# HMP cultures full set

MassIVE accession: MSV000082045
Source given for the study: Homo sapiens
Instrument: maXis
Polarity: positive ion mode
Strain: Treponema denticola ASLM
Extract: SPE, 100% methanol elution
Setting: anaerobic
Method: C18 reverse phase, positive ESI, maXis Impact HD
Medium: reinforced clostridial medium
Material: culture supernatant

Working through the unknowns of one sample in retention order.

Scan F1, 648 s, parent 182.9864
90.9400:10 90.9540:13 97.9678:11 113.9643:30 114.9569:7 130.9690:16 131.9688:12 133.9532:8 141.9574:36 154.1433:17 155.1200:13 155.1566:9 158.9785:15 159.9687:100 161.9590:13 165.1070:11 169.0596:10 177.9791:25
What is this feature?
Reads as inorganic or metal-containing ion. This scan alone may not settle the call. Estimated probability 0.74.

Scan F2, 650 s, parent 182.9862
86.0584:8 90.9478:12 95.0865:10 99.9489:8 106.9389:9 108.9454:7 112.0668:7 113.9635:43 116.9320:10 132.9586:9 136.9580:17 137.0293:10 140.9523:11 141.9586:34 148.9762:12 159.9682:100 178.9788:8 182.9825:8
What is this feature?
Reads as inorganic or metal-containing ion. This scan alone may not settle the call. Estimated probability 0.71.

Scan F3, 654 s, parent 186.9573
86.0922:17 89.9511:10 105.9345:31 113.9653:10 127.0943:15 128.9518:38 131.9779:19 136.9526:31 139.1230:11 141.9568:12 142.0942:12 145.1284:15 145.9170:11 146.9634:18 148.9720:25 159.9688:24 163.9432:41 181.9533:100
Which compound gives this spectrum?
Reads as inorganic or metal-containing ion. This scan alone may not settle the call. Estimated probability 0.76.

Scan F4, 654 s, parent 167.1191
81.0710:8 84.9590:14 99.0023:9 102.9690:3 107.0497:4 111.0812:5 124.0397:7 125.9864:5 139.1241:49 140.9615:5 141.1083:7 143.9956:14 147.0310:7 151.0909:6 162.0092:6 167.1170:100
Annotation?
Tentative composition C9H15N2O+. This scan alone may not settle the call.

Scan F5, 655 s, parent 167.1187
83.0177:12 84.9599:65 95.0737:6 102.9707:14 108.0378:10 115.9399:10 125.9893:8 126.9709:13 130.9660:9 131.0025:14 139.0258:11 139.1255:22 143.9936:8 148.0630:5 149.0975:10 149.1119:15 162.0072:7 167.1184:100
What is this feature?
Tentative composition C9H15N2O+. This scan alone may not settle the call.

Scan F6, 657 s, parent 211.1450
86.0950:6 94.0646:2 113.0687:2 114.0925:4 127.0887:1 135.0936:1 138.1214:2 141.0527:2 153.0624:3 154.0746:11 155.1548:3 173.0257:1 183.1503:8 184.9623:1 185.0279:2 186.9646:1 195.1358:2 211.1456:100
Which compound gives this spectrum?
[M+H]+ of C11H18N2O2; a weak lead is Cyclo(proline-leucine), CC(C)CC1NC(=O)C2CCCN2C1=O or something close to it.

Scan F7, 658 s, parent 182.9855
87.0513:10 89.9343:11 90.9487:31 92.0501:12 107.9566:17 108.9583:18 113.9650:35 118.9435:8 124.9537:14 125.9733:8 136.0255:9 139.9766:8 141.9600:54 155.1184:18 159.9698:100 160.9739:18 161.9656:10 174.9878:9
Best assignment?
Reads as inorganic or metal-containing ion. This scan alone may not settle the call. Estimated probability 0.78.

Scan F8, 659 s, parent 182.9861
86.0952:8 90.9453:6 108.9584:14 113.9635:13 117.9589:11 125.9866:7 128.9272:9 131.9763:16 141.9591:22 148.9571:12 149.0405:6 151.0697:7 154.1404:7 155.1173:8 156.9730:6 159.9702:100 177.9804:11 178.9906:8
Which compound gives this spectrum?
Reads as inorganic or metal-containing ion. This scan alone may not settle the call. Estimated probability 0.75.

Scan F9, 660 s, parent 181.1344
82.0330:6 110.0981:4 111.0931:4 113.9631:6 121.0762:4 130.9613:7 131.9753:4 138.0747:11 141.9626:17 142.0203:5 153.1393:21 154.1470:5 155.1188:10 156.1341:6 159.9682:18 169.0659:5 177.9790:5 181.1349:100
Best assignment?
Tentative composition C10H17N2O+. This scan alone may not settle the call.

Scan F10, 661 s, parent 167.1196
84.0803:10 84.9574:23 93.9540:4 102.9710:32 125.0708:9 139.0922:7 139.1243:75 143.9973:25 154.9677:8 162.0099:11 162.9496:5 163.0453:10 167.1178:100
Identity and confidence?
Neutral losses: CO to 139.1243.

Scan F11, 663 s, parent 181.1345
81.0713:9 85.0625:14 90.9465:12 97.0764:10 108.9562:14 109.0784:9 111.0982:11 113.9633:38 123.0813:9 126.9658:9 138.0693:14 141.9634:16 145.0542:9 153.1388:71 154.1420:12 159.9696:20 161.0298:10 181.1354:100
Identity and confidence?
Neutral losses: CO to 153.1388. Small ions: 153.1388 C9H17N2+, 123.0813 C8H11O+, 97.0764 C5H9N2+.

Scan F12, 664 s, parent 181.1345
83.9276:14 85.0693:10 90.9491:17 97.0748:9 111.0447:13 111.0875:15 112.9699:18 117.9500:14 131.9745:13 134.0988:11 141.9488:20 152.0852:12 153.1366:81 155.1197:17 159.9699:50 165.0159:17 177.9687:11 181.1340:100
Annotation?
Tentative composition C10H17N2O+. This scan alone may not settle the call. Much of the strong signal is not assigned to this ion.

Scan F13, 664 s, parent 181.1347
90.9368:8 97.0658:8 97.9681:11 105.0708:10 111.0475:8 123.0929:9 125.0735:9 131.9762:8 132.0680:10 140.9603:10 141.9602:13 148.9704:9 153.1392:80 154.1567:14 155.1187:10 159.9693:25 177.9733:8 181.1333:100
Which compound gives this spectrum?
Tentative composition C10H17N2O+. This scan alone may not settle the call.

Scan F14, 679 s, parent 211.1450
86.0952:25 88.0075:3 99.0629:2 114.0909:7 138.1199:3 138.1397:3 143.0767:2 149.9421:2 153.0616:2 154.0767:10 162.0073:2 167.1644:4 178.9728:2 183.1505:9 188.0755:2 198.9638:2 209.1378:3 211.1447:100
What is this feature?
Tentative composition C11H19N2O2+. Estimated probability 0.76.
Structure candidates for C11H18N2O2 [M+H]+, most likely first: 0.19 Cyclo(proline-leucine), CC(C)CC1NC(=O)C2CCCN2C1=O; 0.81 not listed
Peak formulas, by exact mass: m/z 86.0952 C5H12N+; m/z 114.0909 C6H12NO+; m/z 183.1505 C10H19N2O+

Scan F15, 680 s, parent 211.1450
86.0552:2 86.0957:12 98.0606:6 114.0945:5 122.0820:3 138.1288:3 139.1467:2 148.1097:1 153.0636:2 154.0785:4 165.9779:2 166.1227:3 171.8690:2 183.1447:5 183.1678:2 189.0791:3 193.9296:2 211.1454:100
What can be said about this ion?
[M+H]+ of C11H18N2O2; a weak lead is Cyclo(proline-leucine), CC(C)CC1NC(=O)C2CCCN2C1=O or something close to it.
